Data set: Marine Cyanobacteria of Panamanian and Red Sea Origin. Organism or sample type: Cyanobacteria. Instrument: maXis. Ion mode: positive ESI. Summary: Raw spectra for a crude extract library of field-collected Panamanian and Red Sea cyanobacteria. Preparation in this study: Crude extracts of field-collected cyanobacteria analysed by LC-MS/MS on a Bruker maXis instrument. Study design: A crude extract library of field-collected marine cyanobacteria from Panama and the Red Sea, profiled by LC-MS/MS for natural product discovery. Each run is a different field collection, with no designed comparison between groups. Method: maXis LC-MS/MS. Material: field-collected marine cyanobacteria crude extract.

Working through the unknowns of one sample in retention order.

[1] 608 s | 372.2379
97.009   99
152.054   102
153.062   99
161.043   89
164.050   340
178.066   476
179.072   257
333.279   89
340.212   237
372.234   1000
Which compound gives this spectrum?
Ion C23H34NOS+, likely [M+H]+ of C23H33NOS; structure open. A better scan would help confirm this. (p = 0.71).
Annotated peaks: 97.009 C5H5S+; 152.054 C8H10NS+; 161.043 C10H9S+; 178.066 C13H8N+ (loss of C10H26OS); 340.212 C22H30NS+ (loss of CH4O); 372.234 C23H34NOS+ precursor
Ranked candidates for C23H33NOS [M+H]+: 0.25 C=CCC(CCC(C)=CC=CCCC=Cc1csc(C2CC2C)n1)OC; 0.04 C=CCC(CCC(C)=CC=CCCC=Cc1nc(C2CC2C)cs1)OC; 0.03 CC=CCC(CCC=CC=CCCC=Cc1csc(C2CC2C)n1)OC (in silico); 0.68 other

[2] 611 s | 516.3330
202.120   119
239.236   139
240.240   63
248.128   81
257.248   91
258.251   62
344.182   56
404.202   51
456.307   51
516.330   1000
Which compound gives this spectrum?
Best ion formula, uncertain: C28H47NNaO6+. A better scan would help confirm this. (p = 0.69).
Annotated peaks: 239.236 C16H31O+; 257.248 C16H33O2+; 344.182 C18H27NNaO4+ (loss of C10H20O2); 404.202 C20H31NNaO6+ (loss of C8H16); 456.307 C26H43NNaO4+ (loss of C2H4O2); 516.330 C28H47NNaO6+ precursor

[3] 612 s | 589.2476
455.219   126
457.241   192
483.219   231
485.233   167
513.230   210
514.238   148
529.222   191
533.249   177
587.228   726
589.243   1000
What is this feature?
Best ion formula, uncertain: C35H33N4O5+. (p = 0.58).
Annotated peaks: 513.230 C33H29N4O2+ (loss of C2H4O3); 529.222 C33H29N4O3+ (loss of C2H4O2); 589.243 C35H33N4O5+ precursor
Ranked candidates for C35H32N4O5 [M+H]+: 0.47 C=Cc1c(C)c2cc3nc(c4c5[nH]c(cc6nc(cc1[nH]2)C(C)=C6CC)c(C)c5C(=O)C4C(=O)OC)C(C=CC(=O)O)=C3C; 0.53 other
